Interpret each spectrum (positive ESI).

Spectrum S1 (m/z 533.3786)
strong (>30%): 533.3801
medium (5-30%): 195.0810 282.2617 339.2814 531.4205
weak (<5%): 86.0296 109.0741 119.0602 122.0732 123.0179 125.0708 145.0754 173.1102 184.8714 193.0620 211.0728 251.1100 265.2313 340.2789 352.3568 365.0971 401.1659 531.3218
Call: Fragments with one fitting formula: 145.0754 C9H9N2+, 119.0602 C7H7N2+. No confident formula. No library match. Retention time: 402 s.

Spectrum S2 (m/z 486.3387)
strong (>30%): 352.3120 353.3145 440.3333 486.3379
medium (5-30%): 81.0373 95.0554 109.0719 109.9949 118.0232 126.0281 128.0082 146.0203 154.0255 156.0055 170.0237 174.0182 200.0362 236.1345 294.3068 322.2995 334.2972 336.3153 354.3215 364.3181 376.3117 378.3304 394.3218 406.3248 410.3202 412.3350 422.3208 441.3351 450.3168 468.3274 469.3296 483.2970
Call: Losses from the precursor: H2O to 468.3274, CH2O2 to 440.3333, CH2O2 + H2O to 422.3208. No confident formula. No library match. Retention time: 356 s.

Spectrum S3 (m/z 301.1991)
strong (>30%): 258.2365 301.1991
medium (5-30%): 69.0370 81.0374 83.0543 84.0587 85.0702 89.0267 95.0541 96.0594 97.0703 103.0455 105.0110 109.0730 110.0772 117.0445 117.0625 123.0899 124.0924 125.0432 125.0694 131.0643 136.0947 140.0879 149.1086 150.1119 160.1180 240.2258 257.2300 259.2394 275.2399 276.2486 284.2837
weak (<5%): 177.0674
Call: Fragments with one fitting formula: 150.1119 C6H16NO3+. No confident formula. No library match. Retention time: 374 s.

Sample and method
Source: Amanita porphyria
MS platform: impact HD
Study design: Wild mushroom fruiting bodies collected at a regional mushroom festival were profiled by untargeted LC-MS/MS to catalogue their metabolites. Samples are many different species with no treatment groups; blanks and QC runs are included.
Extract: methanol
Setting: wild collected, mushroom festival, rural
Material: mushroom fruiting body tissue
Data set: Mount Pisgah Mushrooms 2019 Samples
